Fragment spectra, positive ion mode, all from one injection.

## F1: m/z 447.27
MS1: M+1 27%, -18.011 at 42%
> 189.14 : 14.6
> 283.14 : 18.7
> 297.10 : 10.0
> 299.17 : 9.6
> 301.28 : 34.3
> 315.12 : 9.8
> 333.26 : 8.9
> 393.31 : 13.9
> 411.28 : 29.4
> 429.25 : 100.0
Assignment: Tentative composition C26H39O6+. This spectrum alone may not be enough to confirm it. Elutes at 56.2 min. Collision energy 35.

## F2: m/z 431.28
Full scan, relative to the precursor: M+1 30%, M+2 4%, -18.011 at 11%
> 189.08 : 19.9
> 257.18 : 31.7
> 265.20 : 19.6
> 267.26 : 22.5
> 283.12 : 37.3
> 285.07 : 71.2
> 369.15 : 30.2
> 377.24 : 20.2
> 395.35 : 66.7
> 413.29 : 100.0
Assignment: Tentative composition C24H40NaO5+. This spectrum alone may not be enough to confirm it. Elutes at 56.4 min. Collision energy 35.

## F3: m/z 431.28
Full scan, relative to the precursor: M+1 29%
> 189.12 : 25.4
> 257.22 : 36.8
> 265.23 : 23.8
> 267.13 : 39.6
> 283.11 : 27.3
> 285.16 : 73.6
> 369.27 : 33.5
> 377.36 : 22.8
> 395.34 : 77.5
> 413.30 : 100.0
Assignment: Tentative composition C24H40NaO5+. This spectrum alone may not be enough to confirm it. Elutes at 56.5 min. Collision energy 35.

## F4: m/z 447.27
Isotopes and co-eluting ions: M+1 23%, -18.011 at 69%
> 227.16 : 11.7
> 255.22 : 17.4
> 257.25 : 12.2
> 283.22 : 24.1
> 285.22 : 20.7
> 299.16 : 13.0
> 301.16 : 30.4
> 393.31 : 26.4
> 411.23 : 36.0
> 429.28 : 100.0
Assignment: Tentative composition C26H39O6+. This spectrum alone may not be enough to confirm it. Elutes at 56.7 min. Collision energy 35.

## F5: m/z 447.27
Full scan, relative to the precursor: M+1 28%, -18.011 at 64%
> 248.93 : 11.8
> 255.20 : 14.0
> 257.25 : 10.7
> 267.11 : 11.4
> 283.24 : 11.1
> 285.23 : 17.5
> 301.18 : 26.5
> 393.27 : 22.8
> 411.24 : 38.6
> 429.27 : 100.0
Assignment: Tentative composition C26H39O6+. This spectrum alone may not be enough to confirm it. Elutes at 56.7 min. Collision energy 35.

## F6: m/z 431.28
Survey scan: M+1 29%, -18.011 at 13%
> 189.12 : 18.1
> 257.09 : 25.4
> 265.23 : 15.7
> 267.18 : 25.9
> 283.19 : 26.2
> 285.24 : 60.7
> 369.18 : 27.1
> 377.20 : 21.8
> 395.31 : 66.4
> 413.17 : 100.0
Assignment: Tentative composition C24H40NaO5+. This spectrum alone may not be enough to confirm it. Elutes at 56.9 min. Collision energy 35.

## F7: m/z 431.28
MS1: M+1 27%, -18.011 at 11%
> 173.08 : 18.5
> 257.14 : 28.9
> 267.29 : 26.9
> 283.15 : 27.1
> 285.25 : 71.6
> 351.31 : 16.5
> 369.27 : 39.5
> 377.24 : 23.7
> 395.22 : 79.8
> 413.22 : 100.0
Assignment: Tentative composition C24H40NaO5+. This spectrum alone may not be enough to confirm it. Elutes at 57.0 min. Collision energy 35.

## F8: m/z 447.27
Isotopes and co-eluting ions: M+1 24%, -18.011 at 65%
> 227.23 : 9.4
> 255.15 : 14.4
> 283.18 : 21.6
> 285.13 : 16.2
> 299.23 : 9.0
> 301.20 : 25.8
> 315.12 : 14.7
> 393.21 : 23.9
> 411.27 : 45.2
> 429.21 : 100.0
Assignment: Tentative composition C26H39O6+. This spectrum alone may not be enough to confirm it. Elutes at 57.2 min. Collision energy 35.

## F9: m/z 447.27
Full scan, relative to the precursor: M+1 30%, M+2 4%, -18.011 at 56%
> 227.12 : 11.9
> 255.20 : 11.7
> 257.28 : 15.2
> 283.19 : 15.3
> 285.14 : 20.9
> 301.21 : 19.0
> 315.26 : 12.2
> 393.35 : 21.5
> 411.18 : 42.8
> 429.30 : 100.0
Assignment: Tentative composition C26H39O6+. This spectrum alone may not be enough to confirm it. Elutes at 57.2 min. Collision energy 35.

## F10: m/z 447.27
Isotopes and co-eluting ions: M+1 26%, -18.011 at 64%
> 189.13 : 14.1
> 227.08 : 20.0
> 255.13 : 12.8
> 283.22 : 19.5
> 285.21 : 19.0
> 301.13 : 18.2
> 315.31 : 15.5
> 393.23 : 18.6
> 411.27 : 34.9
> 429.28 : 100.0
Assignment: Tentative composition C26H39O6+. This spectrum alone may not be enough to confirm it. Elutes at 57.7 min. Collision energy 35.

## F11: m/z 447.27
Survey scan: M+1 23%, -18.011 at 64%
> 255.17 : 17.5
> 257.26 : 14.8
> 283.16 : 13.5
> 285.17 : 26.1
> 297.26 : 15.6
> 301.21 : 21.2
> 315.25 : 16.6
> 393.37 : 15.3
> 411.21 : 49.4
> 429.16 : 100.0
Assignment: Tentative composition C26H39O6+. This spectrum alone may not be enough to confirm it. Elutes at 57.7 min. Collision energy 35.

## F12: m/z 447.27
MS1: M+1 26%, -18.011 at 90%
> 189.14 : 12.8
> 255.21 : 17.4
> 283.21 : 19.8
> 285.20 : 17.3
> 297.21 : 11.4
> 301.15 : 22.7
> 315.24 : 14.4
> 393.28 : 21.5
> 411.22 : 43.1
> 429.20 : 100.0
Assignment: Tentative composition C26H39O6+. This spectrum alone may not be enough to confirm it. Elutes at 58.0 min. Collision energy 35.

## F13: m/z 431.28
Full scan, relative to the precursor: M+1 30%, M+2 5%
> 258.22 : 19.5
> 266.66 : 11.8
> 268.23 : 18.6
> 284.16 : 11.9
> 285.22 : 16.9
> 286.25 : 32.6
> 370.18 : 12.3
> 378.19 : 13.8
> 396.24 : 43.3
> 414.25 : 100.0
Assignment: Tentative composition C24H40NaO5+. This spectrum alone may not be enough to confirm it. Elutes at 58.1 min. Collision energy 35.

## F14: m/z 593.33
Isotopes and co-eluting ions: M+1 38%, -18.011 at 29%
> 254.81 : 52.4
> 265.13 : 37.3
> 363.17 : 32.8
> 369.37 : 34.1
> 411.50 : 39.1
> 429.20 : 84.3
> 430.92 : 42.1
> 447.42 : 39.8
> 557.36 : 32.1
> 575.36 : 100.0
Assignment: Tentative composition C32H49O10+. This spectrum alone may not be enough to confirm it. Elutes at 58.4 min. Collision energy 35.

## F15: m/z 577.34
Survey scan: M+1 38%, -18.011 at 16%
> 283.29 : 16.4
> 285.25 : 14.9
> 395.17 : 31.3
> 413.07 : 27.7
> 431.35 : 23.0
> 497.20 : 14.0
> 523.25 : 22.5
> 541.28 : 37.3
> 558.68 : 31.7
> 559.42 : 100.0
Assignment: Tentative composition C32H49O9+. This spectrum alone may not be enough to confirm it. Elutes at 58.5 min. Collision energy 35.

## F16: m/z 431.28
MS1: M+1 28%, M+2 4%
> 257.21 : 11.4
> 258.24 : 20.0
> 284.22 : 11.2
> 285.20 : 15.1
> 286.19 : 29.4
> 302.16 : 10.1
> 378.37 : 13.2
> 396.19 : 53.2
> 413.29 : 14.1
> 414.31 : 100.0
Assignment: Tentative composition C24H40NaO5+. This spectrum alone may not be enough to confirm it. Elutes at 58.5 min. Collision energy 35.

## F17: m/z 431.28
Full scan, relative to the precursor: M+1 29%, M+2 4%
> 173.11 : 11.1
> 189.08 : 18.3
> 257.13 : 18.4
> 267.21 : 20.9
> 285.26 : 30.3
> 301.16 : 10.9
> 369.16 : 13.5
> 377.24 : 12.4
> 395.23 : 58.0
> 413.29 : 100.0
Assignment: Tentative composition C24H40NaO5+. This spectrum alone may not be enough to confirm it. Elutes at 58.7 min. Collision energy 35.

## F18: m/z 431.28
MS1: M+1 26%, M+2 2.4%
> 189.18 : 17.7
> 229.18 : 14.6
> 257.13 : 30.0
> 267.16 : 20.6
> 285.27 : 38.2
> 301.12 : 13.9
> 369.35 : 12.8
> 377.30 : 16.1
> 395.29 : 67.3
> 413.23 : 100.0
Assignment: Tentative composition C24H40NaO5+. This spectrum alone may not be enough to confirm it. Elutes at 58.7 min. Collision energy 35.

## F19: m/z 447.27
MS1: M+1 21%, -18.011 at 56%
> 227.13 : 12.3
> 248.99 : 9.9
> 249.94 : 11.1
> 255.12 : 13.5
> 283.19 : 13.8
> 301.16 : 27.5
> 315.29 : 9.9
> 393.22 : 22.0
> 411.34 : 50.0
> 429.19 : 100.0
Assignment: Tentative composition C26H39O6+. This spectrum alone may not be enough to confirm it. Elutes at 58.8 min. Collision energy 35.

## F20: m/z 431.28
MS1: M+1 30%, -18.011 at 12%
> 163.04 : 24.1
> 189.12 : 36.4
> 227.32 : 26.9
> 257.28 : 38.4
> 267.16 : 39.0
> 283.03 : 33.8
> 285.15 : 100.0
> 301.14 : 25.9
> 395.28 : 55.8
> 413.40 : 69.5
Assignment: Tentative composition C24H40NaO5+. This spectrum alone may not be enough to confirm it. Elutes at 59.1 min. Collision energy 35.

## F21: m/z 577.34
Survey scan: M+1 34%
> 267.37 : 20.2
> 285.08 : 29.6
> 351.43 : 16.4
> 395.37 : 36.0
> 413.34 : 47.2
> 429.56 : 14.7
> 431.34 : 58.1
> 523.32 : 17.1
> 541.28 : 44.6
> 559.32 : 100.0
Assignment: Tentative composition C32H49O9+. This spectrum alone may not be enough to confirm it. Elutes at 59.4 min. Collision energy 35.

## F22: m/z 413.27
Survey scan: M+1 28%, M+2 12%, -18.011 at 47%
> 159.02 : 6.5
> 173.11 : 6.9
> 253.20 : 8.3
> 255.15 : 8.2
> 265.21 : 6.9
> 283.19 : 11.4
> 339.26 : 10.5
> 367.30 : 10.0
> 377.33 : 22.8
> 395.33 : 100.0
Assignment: Tentative composition C26H37O4+. This spectrum alone may not be enough to confirm it. Elutes at 59.6 min. Collision energy 35.

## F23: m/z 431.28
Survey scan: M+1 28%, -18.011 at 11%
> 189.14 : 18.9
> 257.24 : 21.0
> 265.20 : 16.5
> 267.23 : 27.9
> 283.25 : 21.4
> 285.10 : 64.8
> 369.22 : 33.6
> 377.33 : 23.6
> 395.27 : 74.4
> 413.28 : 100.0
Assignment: Tentative composition C24H40NaO5+. This spectrum alone may not be enough to confirm it. Elutes at 59.6 min. Collision energy 35.

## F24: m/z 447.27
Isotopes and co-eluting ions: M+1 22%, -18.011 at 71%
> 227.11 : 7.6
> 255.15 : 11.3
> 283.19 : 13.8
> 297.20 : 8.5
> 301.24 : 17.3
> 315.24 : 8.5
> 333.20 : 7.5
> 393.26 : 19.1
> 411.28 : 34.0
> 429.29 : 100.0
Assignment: Tentative composition C26H39O6+. This spectrum alone may not be enough to confirm it. Elutes at 60.1 min. Collision energy 35.

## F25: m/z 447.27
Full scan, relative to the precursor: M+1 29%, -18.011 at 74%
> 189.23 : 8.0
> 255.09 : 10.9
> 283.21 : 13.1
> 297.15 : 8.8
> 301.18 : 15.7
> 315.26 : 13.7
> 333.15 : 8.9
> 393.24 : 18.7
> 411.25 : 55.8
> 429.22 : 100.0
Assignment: Tentative composition C26H39O6+. This spectrum alone may not be enough to confirm it. Elutes at 60.2 min. Collision energy 35.

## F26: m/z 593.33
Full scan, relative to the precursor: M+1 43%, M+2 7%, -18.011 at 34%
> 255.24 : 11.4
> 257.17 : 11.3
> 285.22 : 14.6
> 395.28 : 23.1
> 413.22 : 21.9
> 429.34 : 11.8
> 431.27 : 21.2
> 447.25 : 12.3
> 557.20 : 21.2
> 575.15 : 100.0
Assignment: Tentative composition C30H50NaO10+. This spectrum alone may not be enough to confirm it. Elutes at 60.6 min. Collision energy 35.

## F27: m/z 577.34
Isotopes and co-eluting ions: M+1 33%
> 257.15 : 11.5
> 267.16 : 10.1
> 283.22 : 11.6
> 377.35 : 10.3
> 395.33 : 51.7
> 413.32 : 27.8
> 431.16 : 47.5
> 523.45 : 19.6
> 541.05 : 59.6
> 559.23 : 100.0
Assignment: Tentative composition C32H49O9+. This spectrum alone may not be enough to confirm it. Elutes at 60.7 min. Collision energy 35.

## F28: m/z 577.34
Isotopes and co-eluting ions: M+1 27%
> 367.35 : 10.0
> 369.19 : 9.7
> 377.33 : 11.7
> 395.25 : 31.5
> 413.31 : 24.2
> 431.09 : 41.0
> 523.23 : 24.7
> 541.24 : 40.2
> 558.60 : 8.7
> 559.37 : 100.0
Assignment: Tentative composition C32H49O9+. This spectrum alone may not be enough to confirm it. Elutes at 60.7 min. Collision energy 35.

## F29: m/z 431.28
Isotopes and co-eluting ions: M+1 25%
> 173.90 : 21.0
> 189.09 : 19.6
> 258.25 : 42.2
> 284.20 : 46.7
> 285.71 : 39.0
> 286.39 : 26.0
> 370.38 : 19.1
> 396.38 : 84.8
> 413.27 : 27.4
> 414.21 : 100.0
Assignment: Tentative composition C24H40NaO5+. This spectrum alone may not be enough to confirm it. Elutes at 60.8 min. Collision energy 35.

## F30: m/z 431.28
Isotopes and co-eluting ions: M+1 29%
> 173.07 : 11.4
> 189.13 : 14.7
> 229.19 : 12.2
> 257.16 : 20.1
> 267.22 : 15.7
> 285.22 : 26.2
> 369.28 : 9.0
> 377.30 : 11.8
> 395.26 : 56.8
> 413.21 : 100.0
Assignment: Tentative composition C24H40NaO5+. This spectrum alone may not be enough to confirm it. Elutes at 60.9 min. Collision energy 35.

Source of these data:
Organisms in the study include: Daucus carota, Capsicum annuum, Malus pumila, Brassica oleracea var. italica
Acquired on: LTQ-FT (Thermo Fisher Scientific)
Sample metadata: tissue: fruit; isolate: KDRI2022_SE62_KP008; organism: Capsicum annuum
Project: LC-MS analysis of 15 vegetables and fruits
